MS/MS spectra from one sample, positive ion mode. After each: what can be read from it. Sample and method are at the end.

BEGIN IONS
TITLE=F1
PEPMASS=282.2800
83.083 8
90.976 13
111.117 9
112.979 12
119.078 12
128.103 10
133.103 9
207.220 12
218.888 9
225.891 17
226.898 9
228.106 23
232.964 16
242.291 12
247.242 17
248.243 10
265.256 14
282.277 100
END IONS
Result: Fragments: 247.242 C18H31+, 111.117 C8H15+. Best ion formula, uncertain: C18H36NO+. Elutes at 388 s.

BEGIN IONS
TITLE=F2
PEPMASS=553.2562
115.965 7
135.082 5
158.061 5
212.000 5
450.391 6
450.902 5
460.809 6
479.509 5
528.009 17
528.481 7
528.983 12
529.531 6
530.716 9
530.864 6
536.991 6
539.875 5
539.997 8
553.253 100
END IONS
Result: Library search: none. Formula: undetermined. Elutes at 422 s.

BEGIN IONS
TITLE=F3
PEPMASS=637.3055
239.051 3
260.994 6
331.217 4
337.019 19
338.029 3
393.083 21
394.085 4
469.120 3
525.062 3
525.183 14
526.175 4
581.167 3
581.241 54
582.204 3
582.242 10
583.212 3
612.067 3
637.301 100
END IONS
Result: Fragment formulas: 581.241 C29H43O8P2+, 525.183 C25H35O8P2+, 469.120 C21H27O8P2+. Best ion formula, uncertain: C33H51O8P2+. Elutes at 438 s.
Possible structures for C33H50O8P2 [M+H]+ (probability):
  CC(C)(C)c1ccc(OP2(=O)OCC3(CO2)COP(=O)(Oc2ccc(C(C)(C)C)cc2C(C)(C)C)OC3)c(C(C)(C)C)c1: 27%
  other: 73%

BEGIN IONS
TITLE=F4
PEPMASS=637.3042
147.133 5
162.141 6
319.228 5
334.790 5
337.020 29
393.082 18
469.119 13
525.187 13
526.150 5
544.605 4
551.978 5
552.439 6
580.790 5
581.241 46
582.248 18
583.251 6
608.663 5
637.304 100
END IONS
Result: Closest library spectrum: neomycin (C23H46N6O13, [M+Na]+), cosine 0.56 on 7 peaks; too weak to name it. Formula: undetermined. Neutral losses: C4H8 to 581.241. Elutes at 440 s.

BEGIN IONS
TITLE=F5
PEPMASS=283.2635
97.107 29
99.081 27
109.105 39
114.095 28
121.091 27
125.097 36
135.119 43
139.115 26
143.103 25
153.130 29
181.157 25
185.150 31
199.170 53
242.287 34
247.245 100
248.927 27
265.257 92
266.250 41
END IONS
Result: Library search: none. Formula: undetermined. Elutes at 457 s.

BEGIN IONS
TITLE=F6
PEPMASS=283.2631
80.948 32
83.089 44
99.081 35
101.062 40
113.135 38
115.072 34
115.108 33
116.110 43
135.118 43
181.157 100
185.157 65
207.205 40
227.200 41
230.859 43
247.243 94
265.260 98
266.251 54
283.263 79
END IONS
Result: Main product ions: 247.243 C18H31+, 135.118 C10H15+. Best ion formula, uncertain: C18H35O2+. Much of the strong signal is not assigned to this ion. Elutes at 459 s.

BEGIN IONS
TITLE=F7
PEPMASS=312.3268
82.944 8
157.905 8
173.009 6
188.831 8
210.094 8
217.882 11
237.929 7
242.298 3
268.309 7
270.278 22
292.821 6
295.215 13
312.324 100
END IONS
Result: Best ion formula, uncertain: C20H42NO+. Elutes at 500 s.

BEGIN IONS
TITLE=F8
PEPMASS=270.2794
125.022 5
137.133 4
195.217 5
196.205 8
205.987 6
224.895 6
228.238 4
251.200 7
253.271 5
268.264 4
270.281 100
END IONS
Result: Main product ions: 196.205 C13H26N+, 137.133 C10H17+. Best ion formula, uncertain: C17H36NO+. Elutes at 507 s.

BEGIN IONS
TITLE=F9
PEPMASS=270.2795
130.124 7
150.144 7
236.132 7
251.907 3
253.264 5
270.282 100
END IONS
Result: Best ion formula, uncertain: C17H36NO+. Elutes at 510 s.

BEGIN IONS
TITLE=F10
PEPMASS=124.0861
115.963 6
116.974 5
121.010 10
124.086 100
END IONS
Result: Best ion formula, uncertain: C6H10N3+. A better scan would help confirm this. Elutes at 519 s.

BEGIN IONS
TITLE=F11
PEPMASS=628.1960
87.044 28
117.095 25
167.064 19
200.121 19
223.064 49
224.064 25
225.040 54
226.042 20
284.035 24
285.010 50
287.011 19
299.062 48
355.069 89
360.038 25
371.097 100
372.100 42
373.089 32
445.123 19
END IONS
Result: Likely siloxane background ion. A better scan would help confirm this. Elutes at 534 s.

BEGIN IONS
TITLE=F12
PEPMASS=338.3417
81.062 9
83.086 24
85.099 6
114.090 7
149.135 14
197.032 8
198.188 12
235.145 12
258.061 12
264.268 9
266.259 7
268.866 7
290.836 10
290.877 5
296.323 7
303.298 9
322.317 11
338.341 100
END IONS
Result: Assigned ions: 264.268 C18H34N+, 114.090 C6H12NO+, 83.086 C6H11+. Best ion formula, uncertain: C22H44NO+. Elutes at 543 s.

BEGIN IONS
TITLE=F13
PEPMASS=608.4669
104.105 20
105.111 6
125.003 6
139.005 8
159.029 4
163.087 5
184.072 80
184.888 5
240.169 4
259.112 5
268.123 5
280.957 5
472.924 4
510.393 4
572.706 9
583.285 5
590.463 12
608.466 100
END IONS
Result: Fragments: 510.393 C26H57NO6P+, 184.072 C5H15NO4P+. A weak lead: LPC 24:0, C32H66NO7P, [M+H]+. Elutes at 548 s.

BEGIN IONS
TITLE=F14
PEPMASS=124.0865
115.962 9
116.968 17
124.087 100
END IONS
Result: Best ion formula, uncertain: C6H10N3+. A better scan would help confirm this. Elutes at 553 s.

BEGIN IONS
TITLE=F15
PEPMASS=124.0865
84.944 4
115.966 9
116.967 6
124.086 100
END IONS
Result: Best ion formula, uncertain: C6H10N3+. Elutes at 554 s.

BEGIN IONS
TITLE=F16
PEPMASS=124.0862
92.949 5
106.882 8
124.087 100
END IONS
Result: Best ion formula, uncertain: C6H10N3+. A better scan would help confirm this. Elutes at 555 s.

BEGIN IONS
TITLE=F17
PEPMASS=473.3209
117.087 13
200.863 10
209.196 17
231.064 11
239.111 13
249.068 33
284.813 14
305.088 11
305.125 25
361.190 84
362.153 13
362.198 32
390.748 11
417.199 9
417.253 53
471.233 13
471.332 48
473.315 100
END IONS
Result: Best ion formula, uncertain: C29H46O3P+. A better scan would help confirm this. Elutes at 558 s.

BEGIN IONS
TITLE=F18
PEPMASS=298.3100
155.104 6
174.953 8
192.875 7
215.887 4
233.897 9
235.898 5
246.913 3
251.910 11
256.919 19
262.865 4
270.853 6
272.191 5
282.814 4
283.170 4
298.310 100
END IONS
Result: Best ion formula, uncertain: C19H40NO+. A better scan would help confirm this. Elutes at 571 s.

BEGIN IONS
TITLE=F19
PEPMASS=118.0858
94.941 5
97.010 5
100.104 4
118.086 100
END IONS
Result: Best ion formula, uncertain: C5H12NO2+. Elutes at 577 s.

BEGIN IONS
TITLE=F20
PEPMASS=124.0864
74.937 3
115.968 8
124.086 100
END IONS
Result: Best ion formula, uncertain: C6H10N3+. A better scan would help confirm this. Elutes at 588 s.

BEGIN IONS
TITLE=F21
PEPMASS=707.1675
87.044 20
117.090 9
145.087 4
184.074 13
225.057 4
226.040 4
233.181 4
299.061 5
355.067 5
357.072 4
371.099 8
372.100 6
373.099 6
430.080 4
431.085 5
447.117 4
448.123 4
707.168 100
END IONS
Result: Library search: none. Formula: undetermined. Elutes at 596 s.

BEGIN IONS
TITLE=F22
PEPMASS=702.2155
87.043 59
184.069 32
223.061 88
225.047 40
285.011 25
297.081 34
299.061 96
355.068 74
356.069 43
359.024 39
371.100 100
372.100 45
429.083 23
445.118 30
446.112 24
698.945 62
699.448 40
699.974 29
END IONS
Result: Likely siloxane background ion. A better scan would help confirm this. Elutes at 596 s.

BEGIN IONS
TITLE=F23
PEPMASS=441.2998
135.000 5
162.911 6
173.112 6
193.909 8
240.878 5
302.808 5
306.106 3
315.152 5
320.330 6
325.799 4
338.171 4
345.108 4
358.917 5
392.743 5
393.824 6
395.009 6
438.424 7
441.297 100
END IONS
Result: Best ion formula, uncertain: C26H42NaO4+. This ion alone may not settle the call. Elutes at 601 s.

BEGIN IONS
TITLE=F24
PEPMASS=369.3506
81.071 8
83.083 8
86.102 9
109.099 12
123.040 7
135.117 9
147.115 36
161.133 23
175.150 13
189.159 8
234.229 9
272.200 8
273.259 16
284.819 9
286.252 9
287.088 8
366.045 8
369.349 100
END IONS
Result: Composition C27H45+; not identified further. A better scan would help confirm this. Elutes at 680 s.

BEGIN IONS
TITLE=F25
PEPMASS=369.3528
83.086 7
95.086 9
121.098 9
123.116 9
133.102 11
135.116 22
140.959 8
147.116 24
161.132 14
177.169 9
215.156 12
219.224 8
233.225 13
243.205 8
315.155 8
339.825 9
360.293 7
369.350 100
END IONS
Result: Fragments: 233.225 C17H29+, 161.132 C12H17+, 147.116 C11H15+, 135.116 C10H15+. Best ion formula, uncertain: C27H45+. Elutes at 681 s.

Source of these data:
Species: Mus musculus
Acquired on: maXis
Material: fluid
Treatment: poly I:C, no Streptococcus
Title: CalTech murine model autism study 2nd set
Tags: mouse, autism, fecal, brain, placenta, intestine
